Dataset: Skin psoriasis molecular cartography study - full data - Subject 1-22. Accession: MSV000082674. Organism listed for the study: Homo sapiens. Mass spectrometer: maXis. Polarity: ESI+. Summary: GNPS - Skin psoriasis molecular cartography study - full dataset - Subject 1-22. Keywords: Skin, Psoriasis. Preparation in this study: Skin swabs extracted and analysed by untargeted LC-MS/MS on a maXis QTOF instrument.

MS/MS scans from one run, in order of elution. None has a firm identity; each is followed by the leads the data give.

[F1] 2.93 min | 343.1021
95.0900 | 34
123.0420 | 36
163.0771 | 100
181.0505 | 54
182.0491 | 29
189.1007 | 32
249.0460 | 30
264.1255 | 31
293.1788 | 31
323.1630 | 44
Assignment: Neutral losses: C6H10O5 to 181.0505. Tentative composition C15H19O9+. This scan alone may not settle the call. Much of the strong signal is not assigned to this ion.

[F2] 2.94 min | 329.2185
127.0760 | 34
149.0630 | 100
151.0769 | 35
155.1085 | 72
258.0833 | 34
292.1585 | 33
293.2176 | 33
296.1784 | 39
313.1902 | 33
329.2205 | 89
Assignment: Tentative composition C15H29N4O4+. This scan alone may not settle the call. Much of the strong signal is not assigned to this ion.

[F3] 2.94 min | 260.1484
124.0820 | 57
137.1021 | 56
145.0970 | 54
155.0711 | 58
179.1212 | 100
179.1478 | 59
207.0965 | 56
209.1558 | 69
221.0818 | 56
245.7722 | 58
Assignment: Tentative composition C12H22NO5+. Much of the strong signal is not assigned to this ion.

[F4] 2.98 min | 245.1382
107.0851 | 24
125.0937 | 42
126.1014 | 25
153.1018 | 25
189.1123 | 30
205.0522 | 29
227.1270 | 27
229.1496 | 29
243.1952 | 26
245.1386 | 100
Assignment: Neutral losses: H2O to 227.1270. Tentative composition C12H21O5+. This scan alone may not settle the call. Much of the strong signal is not assigned to this ion.

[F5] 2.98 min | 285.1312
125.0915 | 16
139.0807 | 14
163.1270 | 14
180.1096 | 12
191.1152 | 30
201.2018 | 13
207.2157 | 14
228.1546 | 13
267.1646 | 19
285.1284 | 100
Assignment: Tentative composition C12H22NaO6+. Another ion of the same compound would help confirm this. Much of the strong signal is not assigned to this ion.

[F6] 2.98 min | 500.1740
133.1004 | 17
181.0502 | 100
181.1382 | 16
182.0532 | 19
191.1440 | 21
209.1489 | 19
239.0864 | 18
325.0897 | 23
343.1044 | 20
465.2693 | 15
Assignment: Assigned ions: 343.1044 C15H19O9+, 325.0897 C15H17O8+, 239.0864 C19H11+, 191.1440 C13H19O+, 181.0502 C9H9O4+, 133.1004 C10H13+. Tentative composition C22H30NO12+.
Structure candidates for C22H26O12 [M+NH4]+, most likely first: 4-Hydroxy-2-methoxyphenol 1-O-(6-O-syringoyl)glucoside, COc1cc(O)ccc1OC1OC(COC(=O)c2cc(OC)c(O)c(OC)c2)C(O)C(O)C1O, p=0.29; COc1cc(OC2OC(COC(=O)c3cc(OC)c(O)c(OC)c3)C(O)C(O)C2O)ccc1O, p=0.05; none of these, p=0.66

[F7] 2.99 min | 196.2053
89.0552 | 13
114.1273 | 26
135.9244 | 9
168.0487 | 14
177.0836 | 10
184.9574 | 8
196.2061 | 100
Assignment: Likely N,N-Dicyclohexylmethylamine, CN(C1CCCCC1)C1CCCCC1 (C13H25N, [M+H]+).

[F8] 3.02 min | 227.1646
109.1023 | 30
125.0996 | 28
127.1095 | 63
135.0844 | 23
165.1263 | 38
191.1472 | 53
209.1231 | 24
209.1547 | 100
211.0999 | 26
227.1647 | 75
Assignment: Neutral losses: H2O to 209.1547. Fragment formulas: 209.1547 C13H21O2+, 165.1263 C11H17O+. The ion is C13H23O3+. Much of the strong signal is not assigned to this ion.

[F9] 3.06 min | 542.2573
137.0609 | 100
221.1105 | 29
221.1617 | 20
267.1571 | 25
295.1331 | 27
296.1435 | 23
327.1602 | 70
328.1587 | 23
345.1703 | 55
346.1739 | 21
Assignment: Tentative composition C26H40NO11+. This scan alone may not settle the call.

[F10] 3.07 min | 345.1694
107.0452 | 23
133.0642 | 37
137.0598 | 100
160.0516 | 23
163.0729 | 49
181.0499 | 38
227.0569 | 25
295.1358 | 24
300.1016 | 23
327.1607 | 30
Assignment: Neutral losses: H2O to 327.1607. Fragments: 327.1607 C20H23O4+, 181.0499 C9H9O4+, 137.0598 C8H9O2+, 133.0642 C9H9O+. C20H25O5+; most likely C20H24O5 as [M+H]+. No structure assigned. Much of the strong signal is not assigned to this ion.

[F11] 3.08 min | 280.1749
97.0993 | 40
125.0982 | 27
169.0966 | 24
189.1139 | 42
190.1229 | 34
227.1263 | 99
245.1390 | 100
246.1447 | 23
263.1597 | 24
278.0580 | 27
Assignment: Neutral losses: H2O + NH3 to 245.1390. Tentative composition C12H26NO6+. This scan alone may not settle the call.

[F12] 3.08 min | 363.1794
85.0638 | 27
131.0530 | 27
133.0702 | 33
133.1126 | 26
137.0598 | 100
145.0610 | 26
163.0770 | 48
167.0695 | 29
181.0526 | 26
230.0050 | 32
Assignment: The ion is C20H27O6+. This scan alone may not settle the call. Much of the strong signal is not assigned to this ion.

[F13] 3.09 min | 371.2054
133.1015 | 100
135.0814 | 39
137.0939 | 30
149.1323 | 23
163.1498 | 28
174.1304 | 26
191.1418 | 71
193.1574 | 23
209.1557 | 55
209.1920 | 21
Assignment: Neutral losses: C6H12O6 to 191.1418. Peaks explained: 193.1574 C13H21O+, 191.1418 C13H19O+, 149.1323 C11H17+, 135.0814 C9H11O+, 133.1015 C10H13+. Tentative composition C19H31O7+. Much of the strong signal is not assigned to this ion.

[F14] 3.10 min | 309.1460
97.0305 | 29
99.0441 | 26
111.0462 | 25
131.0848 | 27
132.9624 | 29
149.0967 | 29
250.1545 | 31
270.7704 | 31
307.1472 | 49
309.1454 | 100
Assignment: Tentative composition C15H21N2O5+. The call may need more than this one scan. Much of the strong signal is not assigned to this ion.

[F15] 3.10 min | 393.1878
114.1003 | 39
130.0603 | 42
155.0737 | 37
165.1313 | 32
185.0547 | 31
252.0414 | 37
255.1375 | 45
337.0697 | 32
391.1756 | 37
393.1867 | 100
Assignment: The ion is C19H30NaO7+. Another ion of the same compound would help confirm this. Much of the strong signal is not assigned to this ion.

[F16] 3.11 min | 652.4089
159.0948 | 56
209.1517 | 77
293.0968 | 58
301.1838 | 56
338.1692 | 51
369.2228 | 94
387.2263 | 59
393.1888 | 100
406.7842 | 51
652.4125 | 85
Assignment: Tentative composition C28H62NO15+. This scan alone may not settle the call.

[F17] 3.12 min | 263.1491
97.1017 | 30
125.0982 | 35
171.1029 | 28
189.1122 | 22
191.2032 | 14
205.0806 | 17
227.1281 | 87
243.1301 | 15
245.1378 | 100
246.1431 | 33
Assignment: Neutral losses: H2O to 245.1378, 2 H2O to 227.1281. C12H23O6+; most likely C12H22O6 as [M+H]+. No structure assigned. This scan alone may not settle the call.

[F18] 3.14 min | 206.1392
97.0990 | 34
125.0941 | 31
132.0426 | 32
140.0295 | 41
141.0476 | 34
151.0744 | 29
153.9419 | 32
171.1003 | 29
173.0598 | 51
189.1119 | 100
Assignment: Neutral losses: NH3 to 189.1119. Main product ions: 189.1119 C9H17O4+, 171.1003 C9H15O3+. Tentative composition C9H20NO4+. Much of the strong signal is not assigned to this ion.

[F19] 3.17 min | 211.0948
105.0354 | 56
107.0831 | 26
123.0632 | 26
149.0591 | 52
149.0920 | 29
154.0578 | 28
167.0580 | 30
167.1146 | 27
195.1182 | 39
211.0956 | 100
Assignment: Tentative composition C11H15O4+. This scan alone may not settle the call. Much of the strong signal is not assigned to this ion.

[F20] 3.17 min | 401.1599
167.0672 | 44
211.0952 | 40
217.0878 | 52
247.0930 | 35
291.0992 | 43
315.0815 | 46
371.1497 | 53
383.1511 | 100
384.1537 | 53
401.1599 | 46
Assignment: Neutral losses: H2O to 383.1511, CH2O to 371.1497. Peaks explained: 383.1511 C22H23O6+, 371.1497 C21H23O6+, 291.0992 C19H15O3+, 211.0952 C11H15O4+. Tentative composition C22H25O7+.

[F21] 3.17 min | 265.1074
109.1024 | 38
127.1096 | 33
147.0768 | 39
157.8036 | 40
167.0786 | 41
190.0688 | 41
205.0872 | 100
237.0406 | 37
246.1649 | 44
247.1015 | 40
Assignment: Neutral losses: C2H4O2 to 205.0872. Tentative composition C14H17O5+. Much of the strong signal is not assigned to this ion.

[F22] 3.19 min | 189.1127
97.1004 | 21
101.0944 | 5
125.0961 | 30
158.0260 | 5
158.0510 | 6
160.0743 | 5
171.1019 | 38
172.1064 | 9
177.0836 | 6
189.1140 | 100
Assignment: Neutral losses: H2O to 171.1019, CH2O2 + H2O to 125.0961. Ranked ion formulas (unconfirmed): C9H17O4+ (score 0.94, explains 46%). The first would be C9H16O4 as [M+H]+. Assuming C9H17O4+: fragment formulas: 171.1019 C9H15O3+, 125.0961 C8H13O+. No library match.

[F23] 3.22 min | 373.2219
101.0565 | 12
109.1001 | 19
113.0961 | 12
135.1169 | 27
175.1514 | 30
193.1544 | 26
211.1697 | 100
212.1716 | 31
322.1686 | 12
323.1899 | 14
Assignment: Neutral losses: C6H10O5 to 211.1697. C19H33O7+; most likely C19H32O7 as [M+H]+. No structure assigned.

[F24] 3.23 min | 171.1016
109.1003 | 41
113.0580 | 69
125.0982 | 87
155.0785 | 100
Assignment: C9H15O3+; most likely C9H14O3 as [M+H]+. No structure assigned.

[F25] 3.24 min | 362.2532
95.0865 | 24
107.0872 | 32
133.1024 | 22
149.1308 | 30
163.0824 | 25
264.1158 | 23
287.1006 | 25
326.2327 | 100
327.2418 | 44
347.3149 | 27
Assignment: Neutral losses: 2 H2O to 326.2327. Fragments: 326.2327 C18H32NO4+, 95.0865 C7H11+. Tentative composition C18H36NO6+. Much of the strong signal is not assigned to this ion.

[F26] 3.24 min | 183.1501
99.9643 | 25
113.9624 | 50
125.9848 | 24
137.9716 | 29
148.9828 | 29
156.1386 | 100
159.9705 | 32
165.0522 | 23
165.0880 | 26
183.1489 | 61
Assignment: Neutral losses: HCN to 156.1386. The ion is C10H19N2O+. This scan alone may not settle the call. Much of the strong signal is not assigned to this ion.

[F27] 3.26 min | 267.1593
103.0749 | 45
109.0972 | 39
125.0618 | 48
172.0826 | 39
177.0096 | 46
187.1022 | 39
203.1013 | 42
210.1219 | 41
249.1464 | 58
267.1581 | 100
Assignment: Fragments: 249.1464 C15H21O3+, 103.0749 C5H11O2+. The ion is C15H23O4+. Much of the strong signal is not assigned to this ion.

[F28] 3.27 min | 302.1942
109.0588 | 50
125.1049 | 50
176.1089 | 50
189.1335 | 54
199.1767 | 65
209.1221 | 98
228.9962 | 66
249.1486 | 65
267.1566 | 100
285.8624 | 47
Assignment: Neutral losses: H2O + NH3 to 267.1566. Tentative composition C15H28NO5+. This scan alone may not settle the call. Much of the strong signal is not assigned to this ion.

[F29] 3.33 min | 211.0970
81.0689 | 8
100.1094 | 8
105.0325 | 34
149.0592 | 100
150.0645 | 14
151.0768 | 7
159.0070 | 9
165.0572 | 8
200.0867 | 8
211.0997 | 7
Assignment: Likely 2-(2-Hydroxyethoxy)ethyl benzoate, O=C(OCCOCCO)c1ccccc1 (C11H14O4, [M+H]+). This scan alone may not settle the call.
Structure candidates for C11H14O4 [M+H]+, most likely first: 2-(2-Hydroxyethoxy)ethyl benzoate, O=C(OCCOCCO)c1ccccc1, p=0.70; none of these, p=0.30

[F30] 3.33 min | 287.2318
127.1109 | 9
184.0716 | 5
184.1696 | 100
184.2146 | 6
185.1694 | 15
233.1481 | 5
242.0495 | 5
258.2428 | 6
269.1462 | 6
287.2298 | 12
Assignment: Likely carboxymethyl-dimethyl-[3-(octanoylamino)propyl]azanium, CCCCCCCC(=O)NCCC[N+](C)(C)CC(=O)[O-] (C15H30N2O3, [M+H]+). This scan alone may not settle the call.
Structure candidates for C15H30N2O3 [M+H]+, most likely first: carboxymethyl-dimethyl-[3-(octanoylamino)propyl]azanium, CCCCCCCC(=O)NCCC[N+](C)(C)CC(=O)[O-], p=0.76; none of these, p=0.24

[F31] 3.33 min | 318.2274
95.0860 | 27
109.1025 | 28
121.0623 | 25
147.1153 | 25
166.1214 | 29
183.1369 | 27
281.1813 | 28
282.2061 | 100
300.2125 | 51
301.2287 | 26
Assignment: Neutral losses: 2 H2O to 282.2061. Fragment formulas: 282.2061 C16H28NO3+, 183.1369 C11H19O2+, 166.1214 C10H16NO+. Tentative composition C16H32NO5+. Much of the strong signal is not assigned to this ion.

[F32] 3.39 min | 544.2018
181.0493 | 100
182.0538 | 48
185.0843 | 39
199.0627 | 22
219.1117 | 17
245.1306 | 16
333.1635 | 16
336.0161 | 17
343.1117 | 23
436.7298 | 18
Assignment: Fragments: 245.1306 C19H17+, 181.0493 C9H9O4+. Tentative composition C24H34NO13+.

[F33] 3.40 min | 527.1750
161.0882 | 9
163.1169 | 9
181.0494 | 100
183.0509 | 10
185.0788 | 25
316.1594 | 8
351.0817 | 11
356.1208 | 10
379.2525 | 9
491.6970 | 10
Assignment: C24H31O13+; most likely C24H30O13 as [M+H]+. No structure assigned. This scan alone may not settle the call.
Structure candidates for C24H30O13 [M+H]+, most likely first: COc1cc(C(=O)OCC2OC(Oc3cc(OC)c(OC)c(OC)c3)C(O)C(O)C2O)cc(OC)c1O, p=0.16; none of these, p=0.84

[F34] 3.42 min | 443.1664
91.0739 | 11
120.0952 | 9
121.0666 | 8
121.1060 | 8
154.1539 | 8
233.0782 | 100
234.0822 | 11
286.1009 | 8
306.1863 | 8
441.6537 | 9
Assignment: Tentative composition C22H28NaO8+.
